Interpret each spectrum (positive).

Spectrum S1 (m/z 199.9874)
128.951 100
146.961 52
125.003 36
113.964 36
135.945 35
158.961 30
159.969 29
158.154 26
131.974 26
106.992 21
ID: Reads as inorganic or metal-containing ion. (p = 0.80). Retention 4 s.

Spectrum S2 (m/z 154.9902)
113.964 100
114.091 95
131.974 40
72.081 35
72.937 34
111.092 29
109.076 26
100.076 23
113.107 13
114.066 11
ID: Likely iron adduct ion: FeC4H7N2O+. This scan alone may not settle the call. (p = 0.90). Retention 4 s.

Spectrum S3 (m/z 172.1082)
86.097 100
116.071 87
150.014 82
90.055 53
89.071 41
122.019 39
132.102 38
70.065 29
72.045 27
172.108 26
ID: Ion formula probably C7H14N3O2+. (p = 0.73). Retention 5 s.
Peaks: 70.065 C4H8N+ | 72.045 C3H6NO+ | 86.097 C5H12N+ loss of C2H2N2O2 | 89.071 C3H9N2O+ loss of C4H5NO | 90.055 C3H8NO2+ loss of C4H6N2 | 116.071 C5H10NO2+ loss of C2H4N2 | 132.102 C6H14NO2+ loss of CN2 | 172.108 C7H14N3O2+ (precursor)

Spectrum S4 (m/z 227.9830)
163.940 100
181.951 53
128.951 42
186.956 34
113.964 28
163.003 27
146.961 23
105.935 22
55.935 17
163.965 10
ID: Reads as inorganic or metal-containing ion. (p = 0.80). Retention 6 s.

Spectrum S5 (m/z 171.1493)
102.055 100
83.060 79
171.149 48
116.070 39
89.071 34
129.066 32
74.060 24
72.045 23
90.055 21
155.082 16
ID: Ion formula C9H19N2O+; adduct and structure open. This scan alone may not settle the call. Retention 6 s.

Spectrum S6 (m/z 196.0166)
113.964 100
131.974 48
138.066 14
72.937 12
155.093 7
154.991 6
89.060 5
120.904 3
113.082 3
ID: Likely iron adduct ion: FeC6H10N3O+. (p = 0.50). Retention 10 s.

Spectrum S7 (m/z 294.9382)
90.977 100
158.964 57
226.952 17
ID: Reads as inorganic or metal-containing ion. (p = 0.80). Retention 15 s.

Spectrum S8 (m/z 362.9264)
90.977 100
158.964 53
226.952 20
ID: Likely salt cluster ion: C5H5O10Na6+. (p = 0.94). Retention 15 s.

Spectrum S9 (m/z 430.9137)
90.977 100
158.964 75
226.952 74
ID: Likely salt cluster ion: C6H6O12Na7+. (p = 0.84). Retention 15 s.

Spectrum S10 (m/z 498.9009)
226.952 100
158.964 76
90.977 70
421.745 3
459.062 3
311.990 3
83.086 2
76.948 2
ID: Likely salt cluster ion: C7H3O10F6Na6+. (p = 0.96). Retention 16 s.

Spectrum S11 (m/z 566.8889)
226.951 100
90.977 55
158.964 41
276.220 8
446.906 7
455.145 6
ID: Reads as inorganic or metal-containing ion. (p = 0.80). Retention 17 s.

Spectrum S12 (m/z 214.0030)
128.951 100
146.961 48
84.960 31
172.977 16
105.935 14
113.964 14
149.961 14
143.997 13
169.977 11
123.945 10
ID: Reads as inorganic or metal-containing ion. (p = 0.80). Retention 17 s.

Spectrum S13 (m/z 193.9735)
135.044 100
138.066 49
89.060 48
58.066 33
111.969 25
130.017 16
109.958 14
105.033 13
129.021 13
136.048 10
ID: Not annotated. Retention 17 s.

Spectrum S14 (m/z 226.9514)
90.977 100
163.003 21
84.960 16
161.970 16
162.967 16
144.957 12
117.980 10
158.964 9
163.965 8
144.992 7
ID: Reads as inorganic or metal-containing ion. (p = 0.65). Retention 17 s.

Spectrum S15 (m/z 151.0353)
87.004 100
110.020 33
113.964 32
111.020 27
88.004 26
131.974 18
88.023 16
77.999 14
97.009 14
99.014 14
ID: Likely magnesium adduct ion: MgC5H7N2O2+. This scan alone may not settle the call. (p = 0.76). Retention 18 s.

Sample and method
Acquired on: Q Exactive
Run type: blank
Method: C18 RP-UHPLC, Q Exactive, positive mode
Repository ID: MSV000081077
